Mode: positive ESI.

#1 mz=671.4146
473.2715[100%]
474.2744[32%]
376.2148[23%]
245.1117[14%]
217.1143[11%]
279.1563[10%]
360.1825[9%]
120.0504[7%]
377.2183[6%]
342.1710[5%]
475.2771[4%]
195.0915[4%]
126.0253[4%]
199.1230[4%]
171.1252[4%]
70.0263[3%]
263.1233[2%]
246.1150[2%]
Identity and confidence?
Tentative composition C35H55N6O7+. This spectrum alone may not be enough to confirm it. (p = 0.62). Eluted at 3.5 min.
Assigned peaks: 195.0915 C13H11N2+; 245.1117 C8H15N5O4+•; 279.1563 C12H19N6O2+; 360.1825 C21H22N5O+; 376.2148 C24H28N2O2+•; 473.2715 C20H37N6O7+

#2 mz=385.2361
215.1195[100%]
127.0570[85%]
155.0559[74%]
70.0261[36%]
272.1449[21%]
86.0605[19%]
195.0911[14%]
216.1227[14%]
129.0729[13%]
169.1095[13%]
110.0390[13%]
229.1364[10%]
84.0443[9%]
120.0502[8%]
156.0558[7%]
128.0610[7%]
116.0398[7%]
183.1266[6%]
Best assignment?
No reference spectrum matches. No formula scored well. By mass alone: 156.0558 C9H6N3+, 86.0605 C4H8NO+, 84.0443 C4H6NO+. Eluted at 2.6 min.

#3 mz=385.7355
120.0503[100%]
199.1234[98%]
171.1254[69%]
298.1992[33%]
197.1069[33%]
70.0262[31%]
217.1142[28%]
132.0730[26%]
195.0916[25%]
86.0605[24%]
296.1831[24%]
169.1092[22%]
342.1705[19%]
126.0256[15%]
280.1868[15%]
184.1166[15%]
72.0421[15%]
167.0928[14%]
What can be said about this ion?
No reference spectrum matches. No formula scored well. By mass alone: 167.0928 C7H11N4O+, 86.0605 C4H8NO+. Eluted at 3.6 min.

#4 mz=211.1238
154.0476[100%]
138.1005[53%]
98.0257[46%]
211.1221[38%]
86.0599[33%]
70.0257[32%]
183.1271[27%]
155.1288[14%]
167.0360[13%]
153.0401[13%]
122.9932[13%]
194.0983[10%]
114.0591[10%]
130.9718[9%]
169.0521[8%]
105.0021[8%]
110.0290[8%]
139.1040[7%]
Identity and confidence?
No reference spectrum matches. No formula scored well. Eluted at 3.9 min.

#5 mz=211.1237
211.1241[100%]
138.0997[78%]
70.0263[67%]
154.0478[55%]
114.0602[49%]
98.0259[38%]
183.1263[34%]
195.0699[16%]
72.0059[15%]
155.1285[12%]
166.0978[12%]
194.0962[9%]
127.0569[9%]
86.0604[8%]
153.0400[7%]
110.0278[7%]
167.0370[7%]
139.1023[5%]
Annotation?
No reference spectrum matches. No formula scored well. Neutral losses: NH3 to 194.0962. Eluted at 2.7 min.

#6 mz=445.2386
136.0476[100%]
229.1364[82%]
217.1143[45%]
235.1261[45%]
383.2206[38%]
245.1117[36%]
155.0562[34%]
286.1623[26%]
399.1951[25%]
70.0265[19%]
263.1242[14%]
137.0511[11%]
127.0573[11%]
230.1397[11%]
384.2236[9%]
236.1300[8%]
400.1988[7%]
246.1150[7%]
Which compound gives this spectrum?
Probably not a sample metabolite as such: magnesium adduct ion, MgC17H38N2O8Na+. (p = 0.53). Eluted at 3.4 min.

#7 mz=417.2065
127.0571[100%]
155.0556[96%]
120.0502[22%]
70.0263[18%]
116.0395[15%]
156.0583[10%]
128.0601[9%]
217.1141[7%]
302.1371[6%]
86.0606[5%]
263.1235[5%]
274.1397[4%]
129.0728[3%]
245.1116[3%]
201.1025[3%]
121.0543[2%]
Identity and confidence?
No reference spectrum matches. Tentative formulas, best first: C19H33N2O6S+, score 0.08. Eluted at 2.8 min.

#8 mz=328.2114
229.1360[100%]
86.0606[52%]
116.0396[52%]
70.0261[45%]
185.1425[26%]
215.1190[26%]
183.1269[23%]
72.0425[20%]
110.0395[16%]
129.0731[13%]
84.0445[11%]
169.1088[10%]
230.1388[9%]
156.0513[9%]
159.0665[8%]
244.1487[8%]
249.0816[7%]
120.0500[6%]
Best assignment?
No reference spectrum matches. No formula scored well. By mass alone: 169.1088 C7H13N4O+, 159.0665 C8H7N4+, 84.0445 C4H6NO+. Eluted at 2.4 min.

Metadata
Organism listed for the study: Skin microbe isolates
Mass spectrometer: impact HD
Sample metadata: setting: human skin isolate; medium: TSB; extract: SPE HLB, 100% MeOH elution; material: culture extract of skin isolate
Study: Human Skin Microbiome Isolates
